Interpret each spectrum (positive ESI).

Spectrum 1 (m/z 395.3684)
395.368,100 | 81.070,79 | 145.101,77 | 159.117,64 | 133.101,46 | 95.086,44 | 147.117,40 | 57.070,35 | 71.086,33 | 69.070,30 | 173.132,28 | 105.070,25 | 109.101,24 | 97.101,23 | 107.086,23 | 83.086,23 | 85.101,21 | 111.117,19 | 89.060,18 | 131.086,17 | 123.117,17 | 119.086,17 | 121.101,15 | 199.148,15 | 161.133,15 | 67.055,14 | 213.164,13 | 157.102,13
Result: Assigned ions: 159.117 C12H15+, 145.101 C11H13+, 81.070 C6H9+. Ion C29H47+, likely [M+H-2H2O]+ of C29H50O2; structure open. Class: Steroids and steroid derivatives. RT 5.8 min.

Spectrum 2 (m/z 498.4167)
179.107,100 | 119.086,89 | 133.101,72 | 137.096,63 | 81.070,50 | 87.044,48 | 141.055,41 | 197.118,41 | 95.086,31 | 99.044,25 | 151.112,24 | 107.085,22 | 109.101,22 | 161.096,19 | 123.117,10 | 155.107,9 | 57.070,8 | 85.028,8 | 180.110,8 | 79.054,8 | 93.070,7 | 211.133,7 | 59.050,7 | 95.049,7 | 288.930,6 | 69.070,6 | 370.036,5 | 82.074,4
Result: Best ion formula, uncertain: C29H56NO5+. Another ion of the same compound would help confirm this. RT 5.8 min.

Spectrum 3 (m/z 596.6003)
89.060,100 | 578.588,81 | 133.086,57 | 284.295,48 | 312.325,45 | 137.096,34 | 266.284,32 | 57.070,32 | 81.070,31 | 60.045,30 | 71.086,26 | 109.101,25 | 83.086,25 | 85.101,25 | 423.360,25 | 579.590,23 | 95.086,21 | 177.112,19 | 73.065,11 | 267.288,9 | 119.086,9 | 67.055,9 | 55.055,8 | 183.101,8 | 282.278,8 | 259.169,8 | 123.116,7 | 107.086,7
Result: Mass differences fit H2O to 578.588. Fragments: 578.588 C38H76NO2+, 312.325 C20H42NO+, 284.295 C18H38NO+. A weak lead: Cer 38:0;O2, C38H77NO3, [M+H]+. RT 5.8 min.

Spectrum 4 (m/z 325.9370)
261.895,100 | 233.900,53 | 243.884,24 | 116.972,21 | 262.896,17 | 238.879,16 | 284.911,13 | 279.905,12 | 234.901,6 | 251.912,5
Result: Reads as inorganic or metal-containing ion. RT 5.9 min.

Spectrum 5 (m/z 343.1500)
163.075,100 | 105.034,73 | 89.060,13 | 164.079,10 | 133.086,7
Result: Fragments with one fitting formula: 89.060 C4H9O2+. Candidate ion formulas, none certain: C15H23N2O7+, score 0.21. RT 5.9 min.

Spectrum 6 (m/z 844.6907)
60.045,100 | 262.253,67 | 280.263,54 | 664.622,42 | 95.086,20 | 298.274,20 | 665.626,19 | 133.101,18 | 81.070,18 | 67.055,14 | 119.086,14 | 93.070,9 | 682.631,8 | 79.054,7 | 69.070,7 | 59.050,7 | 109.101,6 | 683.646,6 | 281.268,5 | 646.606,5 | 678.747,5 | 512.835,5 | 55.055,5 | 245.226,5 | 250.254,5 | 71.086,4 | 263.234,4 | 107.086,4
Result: Fragments: 262.253 C18H32N+, 60.045 C2H6NO+. A weak lead: HexCer 42:1;O4, C48H93NO10, [M+H]+. RT 5.9 min.

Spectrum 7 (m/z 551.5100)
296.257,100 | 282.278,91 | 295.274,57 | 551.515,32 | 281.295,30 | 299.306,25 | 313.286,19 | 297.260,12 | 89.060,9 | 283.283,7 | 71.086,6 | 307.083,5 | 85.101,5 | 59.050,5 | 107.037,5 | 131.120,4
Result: Fragment formulas: 296.257 C18H34NO2+, 295.274 C18H35N2O+, 282.278 C18H36NO+, 281.295 C18H37N2+. Best ion formula, uncertain: C34H67N2O3+. RT 5.9 min.

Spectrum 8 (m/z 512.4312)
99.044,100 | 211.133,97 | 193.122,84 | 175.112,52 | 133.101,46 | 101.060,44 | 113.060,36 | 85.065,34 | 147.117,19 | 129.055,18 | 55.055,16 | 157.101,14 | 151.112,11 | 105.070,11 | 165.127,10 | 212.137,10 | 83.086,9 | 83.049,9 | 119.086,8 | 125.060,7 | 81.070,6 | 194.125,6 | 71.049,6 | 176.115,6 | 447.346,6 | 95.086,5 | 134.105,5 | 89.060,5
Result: Peaks explained: 211.133 C12H19O3+, 99.044 C5H7O2+. Ion C30H58NO5+, likely [M+NH4]+ of C30H54O5; structure open. RT 5.9 min.

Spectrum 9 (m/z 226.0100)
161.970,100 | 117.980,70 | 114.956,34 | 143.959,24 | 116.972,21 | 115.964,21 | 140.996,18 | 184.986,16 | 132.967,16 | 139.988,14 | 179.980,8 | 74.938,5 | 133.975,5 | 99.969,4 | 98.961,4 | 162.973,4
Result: Reads as inorganic or metal-containing ion. RT 5.9 min.

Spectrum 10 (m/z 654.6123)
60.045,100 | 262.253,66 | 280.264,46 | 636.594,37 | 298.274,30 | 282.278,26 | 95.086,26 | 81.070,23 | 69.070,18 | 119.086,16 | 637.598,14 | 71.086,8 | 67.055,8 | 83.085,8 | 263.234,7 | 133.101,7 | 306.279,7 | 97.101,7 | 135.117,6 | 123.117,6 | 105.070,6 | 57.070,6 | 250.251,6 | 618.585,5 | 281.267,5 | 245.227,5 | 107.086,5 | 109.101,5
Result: Fragments with one fitting formula: 119.086 C9H11+, 95.086 C7H11+, 81.070 C6H9+, 69.070 C5H9+, 60.045 C2H6NO+. RT 5.9 min.

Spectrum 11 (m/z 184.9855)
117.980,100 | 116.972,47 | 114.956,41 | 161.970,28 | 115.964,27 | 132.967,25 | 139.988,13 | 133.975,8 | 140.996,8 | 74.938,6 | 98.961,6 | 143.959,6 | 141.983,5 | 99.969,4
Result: Reads as inorganic or metal-containing ion. RT 6.0 min.

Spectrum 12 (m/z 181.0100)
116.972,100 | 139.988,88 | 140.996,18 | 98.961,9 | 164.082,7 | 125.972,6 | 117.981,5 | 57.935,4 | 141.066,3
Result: Reads as inorganic or metal-containing ion. This scan alone may not settle the call. RT 6.0 min.

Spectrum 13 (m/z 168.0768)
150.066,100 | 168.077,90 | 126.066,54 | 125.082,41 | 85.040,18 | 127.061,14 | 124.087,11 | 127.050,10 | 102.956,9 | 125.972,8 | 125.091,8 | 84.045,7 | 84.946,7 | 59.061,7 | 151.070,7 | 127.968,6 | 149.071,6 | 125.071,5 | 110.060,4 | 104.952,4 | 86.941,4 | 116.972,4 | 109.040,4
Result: Mass differences fit H2O to 150.066, C2H2O to 126.066, CO2 to 124.087. Fragments: 150.066 C7H8N3O+, 127.050 C5H7N2O2+, 126.066 C5H8N3O+, 124.087 C6H10N3+, 85.040 C3H5N2O+, 84.045 C4H6NO+. Ion C7H10N3O2+, likely [M+H]+ of C7H9N3O2; structure open. RT 6.0 min.

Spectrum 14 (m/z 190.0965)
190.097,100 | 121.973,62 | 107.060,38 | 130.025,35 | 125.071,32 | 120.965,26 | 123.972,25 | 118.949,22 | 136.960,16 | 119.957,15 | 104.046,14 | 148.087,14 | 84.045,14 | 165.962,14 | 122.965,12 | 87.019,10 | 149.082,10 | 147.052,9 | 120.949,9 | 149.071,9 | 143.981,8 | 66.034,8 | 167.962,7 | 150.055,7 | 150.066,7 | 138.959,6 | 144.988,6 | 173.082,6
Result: Mass differences fit C2H2O to 148.087. Assigned ions: 148.087 C8H10N3+, 125.071 C6H9N2O+, 107.060 C6H7N2+, 84.045 C4H6NO+. Ion C10H12N3O+, likely [M+H]+ of C10H11N3O; structure open. Much of the strong signal is not assigned to this ion. RT 6.0 min.

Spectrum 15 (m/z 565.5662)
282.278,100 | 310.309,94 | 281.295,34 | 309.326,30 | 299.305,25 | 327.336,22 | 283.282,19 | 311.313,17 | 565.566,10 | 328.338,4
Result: Main product ions: 310.309 C20H40NO+, 282.278 C18H36NO+, 281.295 C18H37N2+. Likely N-[2-(hexadecanoylamino)ethyl]octadecanamide, CCCCCCCCCCCCCCCCCC(=O)NCCNC(=O)CCCCCCCCCCCCCCC or a close isomer (C36H72N2O2, [M+H]+). Class: Fatty Acyls. RT 6.0 min.
Ranked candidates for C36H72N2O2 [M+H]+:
  N-[2-(hexadecanoylamino)ethyl]octadecanamide, CCCCCCCCCCCCCCCCCC(=O)NCCNC(=O)CCCCCCCCCCCCCCC (73%)
  none of these (27%)

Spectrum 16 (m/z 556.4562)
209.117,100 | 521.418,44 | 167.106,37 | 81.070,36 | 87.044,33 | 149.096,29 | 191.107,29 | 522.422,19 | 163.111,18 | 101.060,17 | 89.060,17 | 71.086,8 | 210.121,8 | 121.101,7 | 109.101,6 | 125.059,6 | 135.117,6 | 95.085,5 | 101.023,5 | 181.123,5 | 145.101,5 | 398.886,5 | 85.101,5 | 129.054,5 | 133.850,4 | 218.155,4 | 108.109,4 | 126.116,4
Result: Mass differences fit H2O + NH3 to 521.418. Ion C32H62NO6+, likely [M+NH4]+ of C32H58O6; structure open. RT 6.0 min.

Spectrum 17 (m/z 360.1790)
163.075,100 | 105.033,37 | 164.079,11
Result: Assigned ions: 163.075 C10H11O2+, 105.033 C7H5O+. Tentatively Di(propylene glycol) dibenzoate, CC(COCC(C)OC(=O)c1ccccc1)OC(=O)c1ccccc1 (C20H22O5, [M+NH4]+). Class: Benzene and substituted derivatives. RT 6.0 min.
Ranked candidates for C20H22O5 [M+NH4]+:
  Di(propylene glycol) dibenzoate, CC(COCC(C)OC(=O)c1ccccc1)OC(=O)c1ccccc1 (63%)
  2-(2-benzoyloxypropoxy)propyl benzoate, CC(COC(=O)c1ccccc1)OCC(C)OC(=O)c1ccccc1 (14%)
  2-(1-benzoyloxypropan-2-yloxy)propyl benzoate, CC(COC(=O)c1ccccc1)OC(C)COC(=O)c1ccccc1 (6%)
  3-(3-benzoyloxypropoxy)propyl benzoate, O=C(OCCCOCCCOC(=O)c1ccccc1)c1ccccc1 (4%)
  none of these (13%)

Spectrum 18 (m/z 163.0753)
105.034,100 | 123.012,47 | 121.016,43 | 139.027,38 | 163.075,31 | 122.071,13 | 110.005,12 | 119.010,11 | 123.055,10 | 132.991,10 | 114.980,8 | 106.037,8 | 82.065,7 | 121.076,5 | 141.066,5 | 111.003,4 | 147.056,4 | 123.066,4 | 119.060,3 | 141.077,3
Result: Ion formula C10H11O2+; adduct and structure open. RT 6.1 min.

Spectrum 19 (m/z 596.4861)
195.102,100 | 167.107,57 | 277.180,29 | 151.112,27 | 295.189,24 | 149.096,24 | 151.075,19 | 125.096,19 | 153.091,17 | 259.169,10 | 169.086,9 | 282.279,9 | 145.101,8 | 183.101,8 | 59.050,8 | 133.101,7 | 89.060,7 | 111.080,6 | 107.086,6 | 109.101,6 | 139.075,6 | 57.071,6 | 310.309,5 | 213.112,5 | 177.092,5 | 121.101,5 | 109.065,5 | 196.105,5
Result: Ion C35H66NO6+, likely [M+NH4]+ of C35H62O6; structure open. This scan alone may not settle the call. RT 6.1 min.

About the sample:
Sample origin: Homo sapiens
Acquired on: Q Exactive
Study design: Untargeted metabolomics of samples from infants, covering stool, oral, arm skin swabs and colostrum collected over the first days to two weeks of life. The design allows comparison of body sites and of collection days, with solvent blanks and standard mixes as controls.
This injection: method: C18 reverse phase, positive ESI, Q Exactive; time: day 5; material: oral cavity swab; extract: ethanol-water (9:1)
Keywords: SEED, untargeted metabolomics, fecal
